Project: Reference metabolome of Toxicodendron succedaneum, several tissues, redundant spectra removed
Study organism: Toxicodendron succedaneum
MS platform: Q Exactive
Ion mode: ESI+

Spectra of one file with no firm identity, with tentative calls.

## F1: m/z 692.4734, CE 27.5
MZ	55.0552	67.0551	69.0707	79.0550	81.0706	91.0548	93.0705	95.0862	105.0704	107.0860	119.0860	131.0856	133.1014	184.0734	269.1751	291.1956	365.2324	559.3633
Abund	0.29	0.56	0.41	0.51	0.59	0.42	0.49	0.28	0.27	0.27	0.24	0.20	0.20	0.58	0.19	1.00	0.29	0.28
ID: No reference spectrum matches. Formula: undetermined. Small ions: 133.1014 C10H13+, 131.0856 C10H11+, 119.0860 C9H11+, 107.0860 C8H11+, 105.0704 C8H9+, 95.0862 C7H11+, 93.0705 C7H9+, 91.0548 C7H7+.

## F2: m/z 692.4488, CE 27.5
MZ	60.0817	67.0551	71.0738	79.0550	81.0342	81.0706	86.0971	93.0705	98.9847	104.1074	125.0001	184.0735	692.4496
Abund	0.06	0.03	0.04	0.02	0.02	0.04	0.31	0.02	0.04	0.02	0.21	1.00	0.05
label	C3H10N+	-	-	-	-	-	C5H12N+	-	-	-	C2H6O4P+	C5H15NO4P+	C35H67NO10P+ (precursor)
ID: Ion formula probably C35H67NO10P+.

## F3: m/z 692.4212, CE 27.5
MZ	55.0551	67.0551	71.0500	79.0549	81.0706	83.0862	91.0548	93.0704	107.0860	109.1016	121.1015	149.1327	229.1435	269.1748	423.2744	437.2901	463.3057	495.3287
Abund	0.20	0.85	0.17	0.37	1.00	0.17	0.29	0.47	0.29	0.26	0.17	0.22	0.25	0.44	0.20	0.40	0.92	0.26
label	C4H7+	C5H7+	C4H7O+	C6H7+	C6H9+	C6H11+	C7H7+	C7H9+	C8H11+	C8H13+	C9H13+	C11H17+	C12H21O4+	C15H25O4+	C24H39O6+	C25H41O6+	-	-
ID: Ion formula probably C34H62NO13+. (p = 0.63)

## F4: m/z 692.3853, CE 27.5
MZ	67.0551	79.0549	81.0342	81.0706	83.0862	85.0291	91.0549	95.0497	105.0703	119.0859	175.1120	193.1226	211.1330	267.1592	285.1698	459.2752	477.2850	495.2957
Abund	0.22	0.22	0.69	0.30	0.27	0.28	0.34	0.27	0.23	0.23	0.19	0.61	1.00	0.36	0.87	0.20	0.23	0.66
label	C5H7+	C6H7+	C5H5O+	C6H9+	C6H11+	C4H5O2+	C7H7+	C6H7O+	C8H9+	C9H11+	C12H15O+	C12H17O2+	C12H19O3+	C15H23O4+	C15H25O5+	-	-	C27H43O8+
ID: Tentatively the lipid MGDG 24:4;O4 (C33H54O14, [M+NH4]+). (p = 0.56)

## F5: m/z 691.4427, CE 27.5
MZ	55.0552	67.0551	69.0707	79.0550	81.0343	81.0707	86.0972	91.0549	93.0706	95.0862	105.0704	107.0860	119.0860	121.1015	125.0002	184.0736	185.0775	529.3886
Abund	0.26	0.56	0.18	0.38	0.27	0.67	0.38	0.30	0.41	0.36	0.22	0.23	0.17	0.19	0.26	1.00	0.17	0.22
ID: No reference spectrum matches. Formula: undetermined. Small ions: 121.1015 C9H13+, 119.0860 C9H11+, 107.0860 C8H11+, 105.0704 C8H9+, 95.0862 C7H11+, 93.0706 C7H9+.

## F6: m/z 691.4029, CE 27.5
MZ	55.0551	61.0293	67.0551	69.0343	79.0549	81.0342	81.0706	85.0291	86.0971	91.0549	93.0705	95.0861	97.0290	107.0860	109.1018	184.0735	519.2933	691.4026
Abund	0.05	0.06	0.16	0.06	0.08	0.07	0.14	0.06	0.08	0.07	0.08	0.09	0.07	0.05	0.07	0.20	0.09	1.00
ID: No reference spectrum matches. Formula: undetermined. Small ions: 109.1018 C8H13+, 107.0860 C8H11+, 97.0290 C5H5O2+, 95.0861 C7H11+, 93.0705 C7H9+, 91.0549 C7H7+.

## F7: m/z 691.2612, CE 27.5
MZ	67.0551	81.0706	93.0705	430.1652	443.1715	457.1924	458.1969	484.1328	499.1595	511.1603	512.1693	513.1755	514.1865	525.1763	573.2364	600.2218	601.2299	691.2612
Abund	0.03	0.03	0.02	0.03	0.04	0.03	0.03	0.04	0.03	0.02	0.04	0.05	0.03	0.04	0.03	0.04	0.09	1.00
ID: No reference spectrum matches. Formula candidates: C35H39N4O11+ 0.12. Small ions: 93.0705 C7H9+.

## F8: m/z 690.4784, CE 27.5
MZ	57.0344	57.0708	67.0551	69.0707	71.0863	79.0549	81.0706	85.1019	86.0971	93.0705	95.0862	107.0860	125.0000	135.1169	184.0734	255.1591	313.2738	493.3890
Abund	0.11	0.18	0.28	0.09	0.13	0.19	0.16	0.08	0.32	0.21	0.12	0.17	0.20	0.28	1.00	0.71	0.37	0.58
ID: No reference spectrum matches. Formula: undetermined. Small ions: 135.1169 C10H15+, 107.0860 C8H11+, 93.0705 C7H9+, 86.0971 C5H12N+, 85.1019 C6H13+.
